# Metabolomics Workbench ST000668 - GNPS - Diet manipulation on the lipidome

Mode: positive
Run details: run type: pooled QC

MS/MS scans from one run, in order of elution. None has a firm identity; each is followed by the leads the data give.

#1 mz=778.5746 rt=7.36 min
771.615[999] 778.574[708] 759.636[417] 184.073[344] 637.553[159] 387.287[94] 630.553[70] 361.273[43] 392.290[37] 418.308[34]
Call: Tentative composition C45H81NO7P+. Much of the strong signal is not assigned to this ion.

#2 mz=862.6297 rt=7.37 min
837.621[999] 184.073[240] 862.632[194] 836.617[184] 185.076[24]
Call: Probably PC 42:6, C50H88NO8P, as [M+H]+.
Peak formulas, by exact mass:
- m/z 184.073 C5H15NO4P+
- m/z 836.617 C48H87NO8P+ (loss of C2H2)
- m/z 837.621 C48H88NO8P+•
- m/z 862.632 precursor

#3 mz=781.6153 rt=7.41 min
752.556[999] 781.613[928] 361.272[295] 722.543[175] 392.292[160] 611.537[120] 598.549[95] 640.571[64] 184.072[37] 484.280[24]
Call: Tentative composition C43H87N2NaO6P+. Another ion of the same compound would help confirm this.

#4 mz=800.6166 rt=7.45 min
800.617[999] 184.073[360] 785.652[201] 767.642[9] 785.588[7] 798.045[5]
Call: Tentative composition C45H87NO8P+. This scan alone may not settle the call.
Peak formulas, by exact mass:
- m/z 184.073 C5H15NO4P+
- m/z 800.617 precursor

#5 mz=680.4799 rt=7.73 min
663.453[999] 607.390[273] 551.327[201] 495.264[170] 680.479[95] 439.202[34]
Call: [M+NH4]+ of C42H63O4P, probably Tris(2,4-di-tert-butylphenyl)phosphate, CC(C)(C)c1ccc(OP(=O)(Oc2ccc(C(C)(C)C)cc2C(C)(C)C)Oc2ccc(C(C)(C)C)cc2C(C)(C)C)c(C(C)(C)C)c1.
Peak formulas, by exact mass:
- m/z 495.264 C30H40O4P+
- m/z 551.327 C34H48O4P+
- m/z 607.390 C38H56O4P+ (loss of C4H11N)
- m/z 663.453 C42H64O4P+ (loss of NH3)
- m/z 680.479 precursor
Structure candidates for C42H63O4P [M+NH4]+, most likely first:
- 0.73 Tris(2,4-di-tert-butylphenyl)phosphate, CC(C)(C)c1ccc(OP(=O)(Oc2ccc(C(C)(C)C)cc2C(C)(C)C)Oc2ccc(C(C)(C)C)cc2C(C)(C)C)c(C(C)(C)C)c1
- 0.27 other

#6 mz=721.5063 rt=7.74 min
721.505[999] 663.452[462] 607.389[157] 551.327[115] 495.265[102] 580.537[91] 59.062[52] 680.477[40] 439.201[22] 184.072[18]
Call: Tentative composition C44H70N2O4P+. Another ion of the same compound would help confirm this.
Peak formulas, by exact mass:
- m/z 439.201 C26H32O4P+
- m/z 495.265 C30H40O4P+
- m/z 551.327 C34H48O4P+
- m/z 607.389 C38H56O4P+
- m/z 663.452 C42H64O4P+ (loss of C2H6N2)
- m/z 680.477 C42H67NO4P+ (loss of C2H3N)
- m/z 721.505 precursor

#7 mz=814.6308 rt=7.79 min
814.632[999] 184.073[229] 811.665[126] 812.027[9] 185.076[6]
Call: C46H89NO8P+; most likely C46H88NO8P as [M+H]+. No structure assigned.
Peak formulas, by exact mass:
- m/z 184.073 C5H15NO4P+
- m/z 814.632 precursor

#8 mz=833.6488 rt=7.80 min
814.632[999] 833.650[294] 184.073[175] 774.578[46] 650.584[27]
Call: Tentatively the lipid SM 44:6;O2 (C49H89N2O6P, [M+H]+). This scan alone may not settle the call.
Peak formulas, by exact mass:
- m/z 184.073 C5H15NO4P+
- m/z 774.578 C46H81NO6P+ (loss of C3H9N)
- m/z 814.632 C49H87N2O5P+•
- m/z 833.650 precursor

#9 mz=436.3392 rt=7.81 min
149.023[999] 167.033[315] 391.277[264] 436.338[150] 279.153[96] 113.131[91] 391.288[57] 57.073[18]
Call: C26H46NO4+; most likely C26H42O4 as [M+NH4]+. No structure assigned. This scan alone may not settle the call.
Peak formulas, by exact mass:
- m/z 113.131 C8H17+
- m/z 149.023 C8H5O3+
- m/z 167.033 C8H7O4+
- m/z 436.338 precursor

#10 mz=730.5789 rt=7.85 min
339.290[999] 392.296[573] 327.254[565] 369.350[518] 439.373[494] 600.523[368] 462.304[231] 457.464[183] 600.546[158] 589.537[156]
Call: Tentative composition C41H81NO7P+. This scan alone may not settle the call.
Peak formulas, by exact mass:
- m/z 327.254 C19H35O4+
- m/z 339.290 C21H39O3+
- m/z 369.350 C27H45+
- m/z 392.296 C27H38NO+
- m/z 600.546 C36H75NO3P+

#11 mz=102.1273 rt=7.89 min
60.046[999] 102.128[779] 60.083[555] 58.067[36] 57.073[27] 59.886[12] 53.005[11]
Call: Tentative composition C6H16N+. Much of the strong signal is not assigned to this ion.

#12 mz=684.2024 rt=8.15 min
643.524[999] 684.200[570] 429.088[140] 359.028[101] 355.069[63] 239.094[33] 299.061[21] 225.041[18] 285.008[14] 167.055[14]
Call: Likely siloxane background ion.

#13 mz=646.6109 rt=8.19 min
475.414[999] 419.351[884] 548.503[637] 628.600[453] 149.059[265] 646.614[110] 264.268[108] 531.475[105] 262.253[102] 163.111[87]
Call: Tentative composition C42H80NO3+.
Peak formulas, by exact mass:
- m/z 149.059 C9H9O2+
- m/z 163.111 C11H15O+
- m/z 262.253 C18H32N+
- m/z 264.268 C18H34N+
- m/z 419.351 C27H47O3+
- m/z 475.414 C31H55O3+
- m/z 531.475 C35H63O3+
- m/z 548.503 C35H66NO3+ (loss of C7H14)
- m/z 628.600 C42H78NO2+ (loss of H2O)
- m/z 646.614 precursor

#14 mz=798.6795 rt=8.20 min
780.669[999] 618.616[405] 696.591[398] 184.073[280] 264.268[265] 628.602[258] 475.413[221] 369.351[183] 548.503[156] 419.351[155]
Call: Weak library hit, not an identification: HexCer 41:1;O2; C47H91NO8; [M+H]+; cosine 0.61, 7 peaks. No formula scored well. Precursor loses H2O to 780.669, C6H12O6 to 618.616.

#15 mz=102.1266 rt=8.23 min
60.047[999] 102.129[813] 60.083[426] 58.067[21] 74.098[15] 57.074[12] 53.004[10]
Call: Tentative composition C6H16N+. Much of the strong signal is not assigned to this ion.
